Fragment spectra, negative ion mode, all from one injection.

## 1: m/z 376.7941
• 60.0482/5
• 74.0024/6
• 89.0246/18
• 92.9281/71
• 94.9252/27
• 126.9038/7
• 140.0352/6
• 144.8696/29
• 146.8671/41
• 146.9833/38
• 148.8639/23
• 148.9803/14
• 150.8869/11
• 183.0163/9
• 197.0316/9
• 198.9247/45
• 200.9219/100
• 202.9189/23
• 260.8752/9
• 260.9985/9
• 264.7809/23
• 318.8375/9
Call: Reads as inorganic or metal-containing ion. Confidence 0.65.

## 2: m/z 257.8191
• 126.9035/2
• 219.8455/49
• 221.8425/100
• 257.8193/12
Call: Reads as inorganic or metal-containing ion. Confidence 0.80.

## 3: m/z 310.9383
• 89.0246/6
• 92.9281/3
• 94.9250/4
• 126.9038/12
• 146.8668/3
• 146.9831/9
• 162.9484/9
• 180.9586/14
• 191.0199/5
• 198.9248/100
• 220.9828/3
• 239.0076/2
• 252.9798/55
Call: Reads as inorganic or metal-containing ion. Confidence 0.65.

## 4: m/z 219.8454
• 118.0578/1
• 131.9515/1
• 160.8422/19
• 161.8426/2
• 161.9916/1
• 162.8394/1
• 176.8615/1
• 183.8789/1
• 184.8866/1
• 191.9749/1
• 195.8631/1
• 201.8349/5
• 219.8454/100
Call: Reads as inorganic or metal-containing ion. Confidence 0.65.

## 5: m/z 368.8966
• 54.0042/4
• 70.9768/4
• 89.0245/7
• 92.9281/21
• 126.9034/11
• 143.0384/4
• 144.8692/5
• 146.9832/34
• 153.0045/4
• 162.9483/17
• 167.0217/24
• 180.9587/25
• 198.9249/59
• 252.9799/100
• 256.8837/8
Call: Reads as inorganic or metal-containing ion. Confidence 0.65.

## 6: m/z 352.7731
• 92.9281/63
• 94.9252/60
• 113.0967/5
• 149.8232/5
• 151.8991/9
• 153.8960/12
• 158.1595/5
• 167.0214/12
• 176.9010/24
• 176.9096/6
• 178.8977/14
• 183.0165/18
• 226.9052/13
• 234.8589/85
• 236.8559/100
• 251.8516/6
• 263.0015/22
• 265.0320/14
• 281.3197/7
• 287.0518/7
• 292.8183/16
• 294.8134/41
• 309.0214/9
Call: Reads as inorganic or metal-containing ion. Confidence 0.65.

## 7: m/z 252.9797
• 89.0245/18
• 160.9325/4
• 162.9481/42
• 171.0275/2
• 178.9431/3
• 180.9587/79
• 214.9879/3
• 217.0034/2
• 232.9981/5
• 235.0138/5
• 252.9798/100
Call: Reads as inorganic or metal-containing ion. Confidence 0.65.

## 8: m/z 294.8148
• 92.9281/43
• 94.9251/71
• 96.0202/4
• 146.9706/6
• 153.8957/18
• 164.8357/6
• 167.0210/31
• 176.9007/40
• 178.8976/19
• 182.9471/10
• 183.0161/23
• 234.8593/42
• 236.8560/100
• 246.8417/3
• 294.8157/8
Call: Reads as inorganic or metal-containing ion. Confidence 0.65.

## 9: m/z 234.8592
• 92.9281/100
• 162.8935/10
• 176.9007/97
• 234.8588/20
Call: Reads as inorganic or metal-containing ion. Confidence 0.65.

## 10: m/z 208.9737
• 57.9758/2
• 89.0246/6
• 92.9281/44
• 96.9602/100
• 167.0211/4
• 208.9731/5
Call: Reads as inorganic or metal-containing ion. Confidence 0.65.

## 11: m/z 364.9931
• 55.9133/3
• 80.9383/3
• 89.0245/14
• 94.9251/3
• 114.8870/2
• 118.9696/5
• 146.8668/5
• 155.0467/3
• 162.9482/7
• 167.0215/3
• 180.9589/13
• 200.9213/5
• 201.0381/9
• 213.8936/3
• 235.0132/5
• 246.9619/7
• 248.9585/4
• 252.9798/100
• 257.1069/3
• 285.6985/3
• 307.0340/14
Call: Reads as inorganic or metal-containing ion. Confidence 0.65.

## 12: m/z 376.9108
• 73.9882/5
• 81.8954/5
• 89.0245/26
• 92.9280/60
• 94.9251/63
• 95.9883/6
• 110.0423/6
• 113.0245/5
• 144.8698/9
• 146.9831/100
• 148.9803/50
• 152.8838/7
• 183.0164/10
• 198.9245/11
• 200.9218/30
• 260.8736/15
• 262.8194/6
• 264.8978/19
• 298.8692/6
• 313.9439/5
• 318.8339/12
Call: Reads as inorganic or metal-containing ion. Confidence 0.65.

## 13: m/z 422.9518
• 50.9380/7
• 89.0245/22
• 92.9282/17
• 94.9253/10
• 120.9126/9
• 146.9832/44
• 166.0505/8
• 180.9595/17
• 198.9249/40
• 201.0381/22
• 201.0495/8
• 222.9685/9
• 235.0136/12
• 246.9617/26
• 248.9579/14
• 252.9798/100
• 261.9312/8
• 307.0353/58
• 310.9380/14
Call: Reads as inorganic or metal-containing ion. Confidence 0.65.

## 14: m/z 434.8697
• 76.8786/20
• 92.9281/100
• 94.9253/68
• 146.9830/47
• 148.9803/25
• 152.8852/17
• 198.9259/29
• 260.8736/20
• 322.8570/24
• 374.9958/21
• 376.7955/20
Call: Reads as inorganic or metal-containing ion. Confidence 0.65.

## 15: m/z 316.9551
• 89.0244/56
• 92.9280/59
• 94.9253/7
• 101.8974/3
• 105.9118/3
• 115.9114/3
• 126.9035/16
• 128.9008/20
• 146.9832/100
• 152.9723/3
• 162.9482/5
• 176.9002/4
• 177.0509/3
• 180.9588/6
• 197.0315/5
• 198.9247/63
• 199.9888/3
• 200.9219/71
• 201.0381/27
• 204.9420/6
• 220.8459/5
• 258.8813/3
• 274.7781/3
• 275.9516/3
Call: Reads as inorganic or metal-containing ion. Confidence 0.65.

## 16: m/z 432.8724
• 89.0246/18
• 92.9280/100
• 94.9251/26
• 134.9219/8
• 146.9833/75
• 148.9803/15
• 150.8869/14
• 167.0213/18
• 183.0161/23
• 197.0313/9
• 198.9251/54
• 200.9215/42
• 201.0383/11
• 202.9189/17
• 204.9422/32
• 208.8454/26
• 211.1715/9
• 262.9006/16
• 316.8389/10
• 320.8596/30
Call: Reads as inorganic or metal-containing ion. Confidence 0.65.
